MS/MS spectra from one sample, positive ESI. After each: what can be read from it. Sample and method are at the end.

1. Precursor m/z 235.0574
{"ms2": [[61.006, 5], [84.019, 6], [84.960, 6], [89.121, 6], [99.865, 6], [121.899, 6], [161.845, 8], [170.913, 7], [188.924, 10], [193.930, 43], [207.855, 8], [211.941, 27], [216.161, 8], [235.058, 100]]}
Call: Ion formula probably C10H12NaO5+. This ion alone may not settle the call. RT 0.8 min.

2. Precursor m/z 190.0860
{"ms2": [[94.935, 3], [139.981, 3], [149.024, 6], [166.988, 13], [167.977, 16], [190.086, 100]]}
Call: Ion formula probably C11H12NO2+. RT 1.9 min.

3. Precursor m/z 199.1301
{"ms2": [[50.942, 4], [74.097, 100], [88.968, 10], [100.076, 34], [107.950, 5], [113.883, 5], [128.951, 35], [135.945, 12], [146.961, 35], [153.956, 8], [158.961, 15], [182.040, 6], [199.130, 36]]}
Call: Low-mass fragments fit 74.097 C4H12N+. RT 1.5 min.

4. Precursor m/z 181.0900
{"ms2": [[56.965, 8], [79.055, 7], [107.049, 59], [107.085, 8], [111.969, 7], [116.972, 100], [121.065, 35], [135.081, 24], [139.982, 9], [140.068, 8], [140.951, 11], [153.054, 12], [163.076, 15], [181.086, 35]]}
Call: Low-mass fragments fit 107.085 C8H11+. RT 1.0 min.

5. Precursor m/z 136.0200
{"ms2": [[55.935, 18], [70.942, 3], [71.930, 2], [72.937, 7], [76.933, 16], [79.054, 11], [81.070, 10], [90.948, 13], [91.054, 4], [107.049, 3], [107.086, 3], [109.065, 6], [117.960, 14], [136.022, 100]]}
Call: Unknown. RT 1.4 min.

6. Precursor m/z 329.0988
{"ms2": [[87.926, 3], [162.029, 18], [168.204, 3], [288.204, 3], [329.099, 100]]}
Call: Ion formula probably C16H18NaO6+. This ion alone may not settle the call. (p = 0.73). RT 2.3 min.
Annotated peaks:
162.029 C7H7NaO3+•
329.099 C16H18NaO6+ precursor

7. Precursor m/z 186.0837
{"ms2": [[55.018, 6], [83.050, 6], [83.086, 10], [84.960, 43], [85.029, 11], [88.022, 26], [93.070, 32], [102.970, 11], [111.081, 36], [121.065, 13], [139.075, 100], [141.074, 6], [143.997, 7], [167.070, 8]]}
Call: Ion formula C9H13O4+; adduct and structure open. What was isolated is the M+1 isotope of that ion. (p = 0.92). RT 0.8 min.

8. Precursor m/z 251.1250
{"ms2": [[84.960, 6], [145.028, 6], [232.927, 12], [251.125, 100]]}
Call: Ion formula probably C12H20NaO4+. RT 2.2 min.

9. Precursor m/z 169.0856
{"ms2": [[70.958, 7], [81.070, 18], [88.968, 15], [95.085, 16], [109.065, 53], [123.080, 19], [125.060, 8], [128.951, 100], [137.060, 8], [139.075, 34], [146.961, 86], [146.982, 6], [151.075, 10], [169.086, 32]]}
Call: Ion formula probably C9H13O3+. Much of the strong signal is not assigned to this ion. RT 2.3 min.

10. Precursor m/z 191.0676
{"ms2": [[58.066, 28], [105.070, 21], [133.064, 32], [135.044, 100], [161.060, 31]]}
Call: Ion formula probably C9H12NaO3+. This ion alone may not settle the call. (p = 0.86). RT 1.8 min.
Annotated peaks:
105.070 C8H9+ (loss of CH3NaO3)
133.064 C9H9O+ (loss of H3NaO2)
135.044 C8H7O2+ (loss of CH5NaO)

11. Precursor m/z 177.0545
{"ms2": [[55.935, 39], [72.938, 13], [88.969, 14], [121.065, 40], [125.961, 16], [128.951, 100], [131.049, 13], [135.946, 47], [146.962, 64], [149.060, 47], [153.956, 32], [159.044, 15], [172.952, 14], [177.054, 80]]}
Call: Ion formula probably C10H9O3+. Possibly formed in the source. Much of the strong signal is not assigned to this ion. RT 0.5 min.

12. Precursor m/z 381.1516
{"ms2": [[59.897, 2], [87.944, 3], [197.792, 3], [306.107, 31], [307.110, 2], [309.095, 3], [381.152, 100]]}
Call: Candidate ion formulas, none certain: C23H25O3S+ 0.10. RT 2.1 min.

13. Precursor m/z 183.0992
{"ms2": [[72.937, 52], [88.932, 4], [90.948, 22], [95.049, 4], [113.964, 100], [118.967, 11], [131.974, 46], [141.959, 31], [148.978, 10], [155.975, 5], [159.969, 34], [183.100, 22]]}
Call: Reads as inorganic or metal-containing ion. (p = 0.80). RT 1.0 min.

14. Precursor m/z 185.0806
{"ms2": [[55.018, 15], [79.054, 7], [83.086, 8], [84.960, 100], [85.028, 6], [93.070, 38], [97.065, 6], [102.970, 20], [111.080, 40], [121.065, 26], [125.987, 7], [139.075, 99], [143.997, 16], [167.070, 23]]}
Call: Ion formula C9H13O4+; adduct and structure open. (p = 0.99). RT 0.8 min.
Annotated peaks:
55.018 C3H3O+
79.054 C6H7+
83.086 C6H11+
85.028 C4H5O2+
93.070 C7H9+ (loss of C2H4O4)
97.065 C6H9O+ (loss of C3H4O3)
111.080 C7H11O+ (loss of C2H2O3)
121.065 C8H9O+ (loss of CH2O2 + H2O)
139.075 C8H11O2+ (loss of CH2O2)
167.070 C9H11O3+ (loss of H2O)

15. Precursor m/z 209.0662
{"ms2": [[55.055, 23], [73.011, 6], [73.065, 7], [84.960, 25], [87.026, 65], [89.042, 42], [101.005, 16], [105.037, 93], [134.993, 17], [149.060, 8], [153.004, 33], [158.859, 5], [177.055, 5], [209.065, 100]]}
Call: Possibly a dimer of the ion at 105.037. Losses from the precursor: C4H8 to 153.004. Candidate ion formulas, none certain: C8H17O2S2+ 0.83. If right, neutral C8H16O2S2, [M+H]+. Assuming C8H17O2S2+: fragments: 153.004 C4H9O2S2+, 134.993 C4H7OS2+, 105.037 C4H9OS+, 101.005 C4H5OS+, 89.042 C4H9S+, 87.026 C4H7S+, 73.065 C4H9O+, 73.011 C3H5S+, 55.055 C4H7+. RT 1.1 min.

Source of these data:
MS platform: Q Exactive
Preparation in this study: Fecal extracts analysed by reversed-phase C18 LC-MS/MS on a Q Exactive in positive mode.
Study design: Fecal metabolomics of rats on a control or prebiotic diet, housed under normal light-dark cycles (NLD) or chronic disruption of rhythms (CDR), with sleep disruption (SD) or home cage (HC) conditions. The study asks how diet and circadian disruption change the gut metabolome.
Run type: medium control
Study: ONR Primary - Rat - fecal
Tags: ONR, Stool, metabolomics, sleep, GNPS
